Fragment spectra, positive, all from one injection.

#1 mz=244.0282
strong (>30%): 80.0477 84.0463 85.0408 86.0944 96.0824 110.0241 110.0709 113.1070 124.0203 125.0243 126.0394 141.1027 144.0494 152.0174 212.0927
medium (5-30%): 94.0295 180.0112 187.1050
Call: Tentative composition C9H10NO5S+. Much of the strong signal is not assigned to this ion. It comes off at 1.1 min.

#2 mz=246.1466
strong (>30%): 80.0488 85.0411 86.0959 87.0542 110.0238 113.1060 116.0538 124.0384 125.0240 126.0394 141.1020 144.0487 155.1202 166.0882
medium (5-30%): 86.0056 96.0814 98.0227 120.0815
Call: The ion is C10H20N3O4+. A better scan would help confirm this. It comes off at 1.1 min.

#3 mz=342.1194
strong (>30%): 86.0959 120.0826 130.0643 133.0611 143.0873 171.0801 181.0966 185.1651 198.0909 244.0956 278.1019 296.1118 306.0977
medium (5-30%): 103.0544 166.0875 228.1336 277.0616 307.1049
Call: Tentative composition C15H20NO8+. (p = 0.83). It comes off at 1.2 min.
Peak assignments: 307.1049: C15H17NO6+•; 306.0977: C15H16NO6+ (loss of 2 H2O); 296.1118: C14H18NO6+ (loss of CH2O2); 278.1019: C14H16NO5+ (loss of CH2O2 + H2O); 244.0956: C14H14NO3+ (loss of CH6O5); 198.0909: C13H12NO+; 171.0801: C12H11O+; 166.0875: C9H12NO2+; 130.0643: C9H8N+; 103.0544: C8H7+; 86.0959: C5H12N+

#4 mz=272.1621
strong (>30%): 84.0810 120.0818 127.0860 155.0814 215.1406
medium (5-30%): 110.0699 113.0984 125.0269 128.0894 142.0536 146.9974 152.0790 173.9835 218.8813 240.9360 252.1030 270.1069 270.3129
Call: Ion C12H22N3O4+, likely [M+H]+ of C12H21N3O4; structure open. A better scan would help confirm this. (p = 0.75). It comes off at 1.2 min.
Structure candidates for C12H21N3O4 [M+H]+, most likely first: Gly-Pro-Val, CC(C)C(NC(=O)C1CCCN1C(=O)CN)C(=O)O (11%); something else (89%)
Peak assignments: 215.1406: C10H19N2O3+ (loss of C2H3NO); 155.0814: C7H11N2O2+; 142.0536: C9H6N2+•; 127.0860: C6H11N2O+; 120.0818: C8H10N+; 84.0810: C5H10N+

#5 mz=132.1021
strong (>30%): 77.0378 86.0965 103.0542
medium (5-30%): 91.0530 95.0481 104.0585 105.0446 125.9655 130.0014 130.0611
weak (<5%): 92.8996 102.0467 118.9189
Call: Tentative composition C6H14NO2+. Much of the strong signal is not assigned to this ion. It comes off at 1.2 min.

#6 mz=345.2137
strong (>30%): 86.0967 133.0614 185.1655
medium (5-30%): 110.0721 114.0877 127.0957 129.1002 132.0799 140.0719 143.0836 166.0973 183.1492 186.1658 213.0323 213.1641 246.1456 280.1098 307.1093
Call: Tentative composition C15H29N4O5+. (p = 0.64). It comes off at 1.2 min.
Structure candidates for C15H28N4O5 [M+H]+, most likely first: Leu-Val-Asn, CC(C)CC(N)C(=O)NC(C(=O)NC(CC(N)=O)C(=O)O)C(C)C (22%); Val-Ile-Asn, CCC(C)C(NC(=O)C(N)C(C)C)C(=O)NC(CC(N)=O)C(=O)O (10%); Ile-Val-Asn, CCC(C)C(N)C(=O)NC(C(=O)NC(CC(N)=O)C(=O)O)C(C)C (4%); Val-Leu-Asn, CC(C)CC(NC(=O)C(N)C(C)C)C(=O)NC(CC(N)=O)C(=O)O (3%); something else (61%)
Peak assignments: 246.1456: C10H20N3O4+ (loss of C5H9NO); 185.1655: C10H21N2O+; 183.1492: C10H19N2O+; 166.0973: C8H12N3O+; 133.0614: C4H9N2O3+; 132.0799: C9H10N+; 110.0721: C5H8N3+; 86.0967: C5H12N+

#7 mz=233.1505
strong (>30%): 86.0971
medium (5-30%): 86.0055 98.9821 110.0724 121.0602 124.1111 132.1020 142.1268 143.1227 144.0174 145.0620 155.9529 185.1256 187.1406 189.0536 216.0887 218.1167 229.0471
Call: Ion C10H21N2O4+, likely [M+H]+ of C10H20N2O4; structure open. Likely class: Carboxylic acids and derivatives. (p = 0.81). It comes off at 1.2 min.
Peak assignments: 145.0620: C5H9N2O3+ (loss of C5H12O); 132.1020: C6H14NO2+; 124.1111: C8H14N+; 121.0602: C3H9N2O3+; 86.0971: C5H12N+

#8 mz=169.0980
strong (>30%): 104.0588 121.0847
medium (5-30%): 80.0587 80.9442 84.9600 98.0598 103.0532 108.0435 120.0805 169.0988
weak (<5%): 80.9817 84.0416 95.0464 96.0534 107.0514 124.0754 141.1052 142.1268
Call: Tentative composition C8H13N2O2+. It comes off at 1.2 min.

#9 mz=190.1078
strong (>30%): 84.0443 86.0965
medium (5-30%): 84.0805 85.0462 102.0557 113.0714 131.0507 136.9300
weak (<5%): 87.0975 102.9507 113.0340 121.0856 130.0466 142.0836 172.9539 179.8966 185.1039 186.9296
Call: The ion is C8H16NO4+. A better scan would help confirm this. (p = 0.98). It comes off at 1.3 min.
Peak assignments: 102.0557: C4H8NO2+ (loss of C4H8O2); 86.0965: C5H12N+; 84.0805: C5H10N+; 84.0443: C4H6NO+

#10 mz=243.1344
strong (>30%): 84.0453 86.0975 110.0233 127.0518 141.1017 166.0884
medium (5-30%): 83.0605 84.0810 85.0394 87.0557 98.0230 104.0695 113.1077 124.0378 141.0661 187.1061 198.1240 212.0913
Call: Tentative composition C11H19N2O4+. (p = 0.76). It comes off at 1.3 min.
Peak assignments: 212.0913: C10H14NO4+ (loss of CH5N); 141.1017: C7H13N2O+; 141.0661: C6H9N2O2+; 113.1077: C6H13N2+; 110.0233: C5H4NO2+; 98.0230: C4H4NO2+; 87.0557: C3H7N2O+; 86.0975: C5H12N+; 85.0394: C3H5N2O+; 84.0810: C5H10N+; 84.0453: C4H6NO+; 83.0605: C4H7N2+

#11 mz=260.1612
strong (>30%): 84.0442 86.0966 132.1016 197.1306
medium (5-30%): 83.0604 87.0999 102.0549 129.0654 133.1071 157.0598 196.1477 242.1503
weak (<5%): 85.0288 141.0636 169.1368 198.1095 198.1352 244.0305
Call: Tentatively Gln-Leu, CC(C)CC(NC(=O)C(N)CCC(N)=O)C(=O)O or a related isomer (C11H21N3O4, [M+H]+). Likely class: Carboxylic acids and derivatives. (p = 0.53). It comes off at 1.3 min.
Structure candidates for C11H21N3O4 [M+H]+, most likely first: Gln-Leu, CC(C)CC(NC(=O)C(N)CCC(N)=O)C(=O)O (53%); Gln-Ile, CCC(C)C(NC(=O)C(N)CCC(N)=O)C(=O)O (5%); something else (42%)
Peak assignments: 242.1503: C11H20N3O3+ (loss of H2O); 157.0598: C6H9N2O3+; 132.1016: C6H14NO2+; 129.0654: C5H9N2O2+; 102.0549: C4H8NO2+; 86.0966: C5H12N+; 85.0288: C4H5O2+; 84.0442: C4H6NO+; 83.0604: C4H7N2+

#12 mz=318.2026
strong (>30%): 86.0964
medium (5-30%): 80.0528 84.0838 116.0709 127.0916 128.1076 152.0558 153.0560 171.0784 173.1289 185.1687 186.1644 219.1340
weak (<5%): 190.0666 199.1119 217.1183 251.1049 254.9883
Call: Ion C14H28N3O5+, likely [M+H]+ of C14H27N3O5; structure open. (p = 0.82). It comes off at 1.3 min.
Structure candidates for C14H27N3O5 [M+H]+, most likely first: Leu-Ser-Val, CC(C)CC(N)C(=O)NC(CO)C(=O)NC(C(=O)O)C(C)C (14%); Ser-Ile-Val, CCC(C)C(NC(=O)C(N)CO)C(=O)NC(C(=O)O)C(C)C (11%); Val-Ile-Ser, CCC(C)C(NC(=O)C(N)C(C)C)C(=O)NC(CO)C(=O)O (8%); Val-Leu-Ser, CC(C)CC(NC(=O)C(N)C(C)C)C(=O)NC(CO)C(=O)O (7%); Ser-Leu-Val, CC(C)CC(NC(=O)C(N)CO)C(=O)NC(C(=O)O)C(C)C (7%); something else (53%)
Peak assignments: 219.1340: C9H19N2O4+ (loss of C5H9NO); 217.1183: C9H17N2O4+; 173.1289: C8H17N2O2+; 152.0558: C4H10NO5+; 128.1076: C7H14NO+; 116.0709: C5H10NO2+; 86.0964: C5H12N+

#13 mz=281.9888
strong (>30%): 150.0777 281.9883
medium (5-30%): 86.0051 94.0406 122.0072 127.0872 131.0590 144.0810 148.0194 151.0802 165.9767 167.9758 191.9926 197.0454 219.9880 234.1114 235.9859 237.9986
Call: Tentative composition C11H8NO4S2+. It comes off at 1.3 min.

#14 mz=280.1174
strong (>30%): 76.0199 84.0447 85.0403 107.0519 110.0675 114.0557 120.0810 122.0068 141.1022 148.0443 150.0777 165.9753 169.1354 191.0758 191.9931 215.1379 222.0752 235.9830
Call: The ion is C14H18NO5+. A better scan would help confirm this. Much of the strong signal is not assigned to this ion. It comes off at 1.3 min.

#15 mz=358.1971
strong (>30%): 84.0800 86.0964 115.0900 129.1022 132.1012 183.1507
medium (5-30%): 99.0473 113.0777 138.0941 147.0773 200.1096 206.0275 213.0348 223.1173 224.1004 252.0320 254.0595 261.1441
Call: Tentative composition C16H28N3O6+. A better scan would help confirm this. It comes off at 1.3 min.

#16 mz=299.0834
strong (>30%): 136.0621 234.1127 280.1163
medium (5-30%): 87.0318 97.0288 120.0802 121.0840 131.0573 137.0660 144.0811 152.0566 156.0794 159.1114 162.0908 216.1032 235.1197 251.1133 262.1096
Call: Fragments with one fitting formula: 144.0811 C10H10N+, 120.0802 C8H10N+. No formula scored well. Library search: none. It comes off at 1.4 min.

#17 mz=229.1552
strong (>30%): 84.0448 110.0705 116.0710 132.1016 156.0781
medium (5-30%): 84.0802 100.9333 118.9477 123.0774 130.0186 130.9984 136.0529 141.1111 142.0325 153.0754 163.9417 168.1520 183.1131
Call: Tentative composition C11H21N2O3+. A better scan would help confirm this. It comes off at 1.4 min.

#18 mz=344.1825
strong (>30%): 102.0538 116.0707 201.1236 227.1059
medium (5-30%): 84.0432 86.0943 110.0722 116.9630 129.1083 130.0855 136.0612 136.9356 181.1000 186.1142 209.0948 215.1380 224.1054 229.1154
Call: Tentatively Glu-Val-Pro, CC(C)C(NC(=O)C(N)CCC(=O)O)C(=O)N1CCCC1C(=O)O or a related isomer (C15H25N3O6, [M+H]+). Likely class: Carboxylic acids and derivatives. (p = 0.67). It comes off at 1.4 min.
Structure candidates for C15H25N3O6 [M+H]+, most likely first: Glu-Val-Pro, CC(C)C(NC(=O)C(N)CCC(=O)O)C(=O)N1CCCC1C(=O)O (67%); something else (33%)
Peak assignments: 227.1059: C13H13N3O+•; 215.1380: C10H19N2O3+; 201.1236: C9H17N2O3+; 186.1142: C12H14N2+•; 136.0612: C4H10NO4+; 130.0855: C6H12NO2+; 116.0707: C5H10NO2+; 110.0722: C5H8N3+

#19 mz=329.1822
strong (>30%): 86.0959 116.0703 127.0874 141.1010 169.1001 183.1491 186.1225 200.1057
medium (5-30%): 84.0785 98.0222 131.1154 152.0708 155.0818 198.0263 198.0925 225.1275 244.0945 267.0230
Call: The ion is C14H25N4O5+. A better scan would help confirm this. It comes off at 1.4 min.

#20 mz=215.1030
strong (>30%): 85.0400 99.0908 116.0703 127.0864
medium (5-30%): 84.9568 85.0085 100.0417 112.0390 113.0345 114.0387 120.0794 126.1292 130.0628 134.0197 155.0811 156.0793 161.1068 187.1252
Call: Ion C9H15N2O4+, likely [M+H]+ of C9H14N2O4; structure open. Likely class: Carboxylic acids and derivatives. (p = 0.81). It comes off at 1.4 min.
Peak assignments: 155.0811: C7H11N2O2+ (loss of C2H4O2); 127.0864: C6H11N2O+ (loss of C3H4O3); 116.0703: C5H10NO2+ (loss of C4H5NO2); 113.0345: C4H5N2O2+; 112.0390: C5H6NO2+; 99.0908: C5H11N2+; 85.0400: C3H5N2O+

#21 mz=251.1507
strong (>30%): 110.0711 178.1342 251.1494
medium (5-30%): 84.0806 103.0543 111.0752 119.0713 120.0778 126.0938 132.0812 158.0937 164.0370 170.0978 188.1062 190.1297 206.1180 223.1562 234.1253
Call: Tentative composition C12H19N4O2+. (p = 0.55). It comes off at 1.4 min.
Peak assignments: 251.1494: C12H19N4O2+ precursor; 234.1253: C12H16N3O2+ (loss of NH3); 223.1562: C11H19N4O+ (loss of CO); 178.1342: C10H16N3+ (loss of C2H3NO2); 132.0812: C9H10N+; 120.0778: C3H10N3O2+; 110.0711: C5H8N3+; 103.0543: C8H7+; 84.0806: C5H10N+

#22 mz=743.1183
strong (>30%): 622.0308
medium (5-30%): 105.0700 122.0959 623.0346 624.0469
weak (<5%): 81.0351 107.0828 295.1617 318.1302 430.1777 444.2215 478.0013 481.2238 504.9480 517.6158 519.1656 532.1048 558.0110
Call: Fragments with one fitting formula: 122.0959 C8H12N+, 105.0700 C8H9+. No formula scored well. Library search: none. It comes off at 1.4 min.

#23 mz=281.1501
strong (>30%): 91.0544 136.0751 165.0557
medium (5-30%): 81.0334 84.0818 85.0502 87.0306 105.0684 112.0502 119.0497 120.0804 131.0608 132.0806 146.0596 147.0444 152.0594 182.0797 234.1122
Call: Tentative composition C14H21N2O4+. (p = 0.54). It comes off at 1.5 min.
Structure candidates for C14H20N2O4 [M+H]+, most likely first: 2-(5-aminopentanoylamino)-3-(4-hydroxyphenyl)propanoic acid, NCCCCC(=O)NC(Cc1ccc(O)cc1)C(=O)O (7%); 2-(4-aminopentanoylamino)-3-(4-hydroxyphenyl)propanoic acid, CC(N)CCC(=O)NC(Cc1ccc(O)cc1)C(=O)O (5%); CC(C)(N)CC(=O)NC(Cc1ccc(O)cc1)C(=O)O (4%); CC(C)CNC(=O)NC(Cc1ccc(O)cc1)C(=O)O (3%); CCC(C)NC(=O)NC(Cc1ccc(O)cc1)C(=O)O (3%); something else (78%)
Peak assignments: 234.1122: C13H16NO3+ (loss of CH5NO); 165.0557: C9H9O3+; 147.0444: C9H7O2+; 146.0596: C9H8NO+; 136.0751: C8H10NO+; 132.0806: C9H10N+; 131.0608: C8H7N2+; 120.0804: C8H10N+; 119.0497: C8H7O+; 91.0544: C7H7+; 84.0818: C5H10N+; 81.0334: C5H5O+

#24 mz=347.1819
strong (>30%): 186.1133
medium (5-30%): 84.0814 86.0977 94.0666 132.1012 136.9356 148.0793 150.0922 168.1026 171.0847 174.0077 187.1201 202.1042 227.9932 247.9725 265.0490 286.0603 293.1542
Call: Fragments with one fitting formula: 150.0922 C9H12NO+, 84.0814 C5H10N+. No formula scored well. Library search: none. It comes off at 1.5 min.

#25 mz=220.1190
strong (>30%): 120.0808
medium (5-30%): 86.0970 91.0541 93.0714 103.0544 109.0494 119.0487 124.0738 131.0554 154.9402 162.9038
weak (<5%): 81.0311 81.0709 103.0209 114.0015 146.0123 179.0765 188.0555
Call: Tentatively pantothenic acid, CC(C)(CO)C(O)C(=O)NCCC(=O)O or a related isomer (C9H17NO5, [M+H]+). A better scan would help confirm this. (p = 0.58). It comes off at 1.5 min.
Structure candidates for C9H17NO5 [M+H]+, most likely first: pantothenic acid, CC(C)(CO)C(O)C(=O)NCCC(=O)O (35%); something else (65%)
Peak assignments: 120.0808: C8H10N+; 119.0487: C8H7O+; 109.0494: C3H9O4+; 103.0544: C8H7+; 91.0541: C7H7+; 86.0970: C5H12N+; 81.0709: C6H9+

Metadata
Source given for the study: multiple bacteria species
MS platform: maXis
Study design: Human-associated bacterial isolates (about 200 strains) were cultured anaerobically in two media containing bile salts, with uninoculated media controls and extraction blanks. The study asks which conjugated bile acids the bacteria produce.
Medium: fecal culture medium with bile salts
Strain: Bacteroides sp. D2
Method: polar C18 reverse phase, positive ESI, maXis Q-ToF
Time: 72 h anaerobic incubation
Material: bacterial culture
Extract: methanol
Project: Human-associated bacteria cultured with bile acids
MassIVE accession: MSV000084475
